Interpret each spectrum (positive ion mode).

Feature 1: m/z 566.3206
strong (>30%): 507.2478 [C25H41NaO7P+ (C3H9N lost)] 146.9815 [C2H5NaO4P+] 86.0964 [C5H12N+]
medium (5-30%): 566.3220 [C28H50NNaO7P+ precursor] 383.2554 361.2733 [C23H37O3+] 119.0853 [C9H11+] 104.1067 [C5H14NO+] 95.0855 [C7H11+] 93.0698 [C7H9+] 91.0541 [C7H7+] 81.0699 [C6H9+] 79.0543 [C6H7+] 67.0545 [C5H7+]
weak (<5%): 508.2499 133.1011 [C10H13+] 107.0854 [C8H11+] 105.0697 [C8H9+]
Assignment: Likely formula C28H50NO7P ([M+Na]+, ion C28H50NNaO7P+). Retention 6.0 min.

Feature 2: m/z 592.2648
strong (>30%): 505.2319 [C25H39NaO7P+ (C3H5NO2 lost)] 487.2220 [C25H37NaO6P+] 207.9977 [C3H8NNaO6P+] 195.0025 [C3H9NaO6P+] 146.9816 [C2H5NaO4P+] 120.9661
medium (5-30%): 592.2636 [C28H44NNaO9P+ precursor] 532.2468 [C28H39NO7P+ (H5NaO2 lost)] 506.2361 425.2679 [C27H37O4+] 410.0025 408.2579 407.2545 385.2726 [C25H37O3+] 262.9563 [C5H5NaO9P+] 189.9861 187.8960 176.9929 [C3H7NaO5P+] 144.1405 131.0862 [C10H11+] 119.0849 [C9H11+] 107.0856 [C8H11+] 105.0700 [C8H9+] 95.0850 [C7H11+] 93.0698 [C7H9+] 91.0540 [C7H7+] 86.0963 [C5H12N+] 81.0699 [C6H9+] 79.0546 [C6H7+] 67.0545 [C5H7+]
weak (<5%): 54.0583
Assignment: Tentatively the lipid LPS 22:6 (C28H44NO9P, [M+Na]+). Another ion of the same compound would help confirm this. Retention 6.0 min.

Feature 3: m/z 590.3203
strong (>30%): 146.9815 [C2H5NaO4P+] 86.0964 [C5H12N+]
medium (5-30%): 531.2484 [C27H41NaO7P+ (C3H9N lost)] 485.2043 407.2548 385.2721 104.1071 [C5H14NO+] 93.0695 [C7H9+] 91.0544 [C7H7+] 81.0700 [C6H9+]
weak (<5%): 445.6996 424.2128 214.9906 183.9077 79.0542 [C6H7+]
Assignment: Tentatively the lipid LPC 22:6 (C30H50NO7P, [M+Na]+). Retention 6.0 min.

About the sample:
Organism or sample type: Mus musculus
Instrument: Q Exactive
Preparation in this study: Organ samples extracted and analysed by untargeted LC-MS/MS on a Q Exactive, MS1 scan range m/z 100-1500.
This injection: sex: female; material: lung
Title: ABX 3D Mouse Plates 22-28
Repository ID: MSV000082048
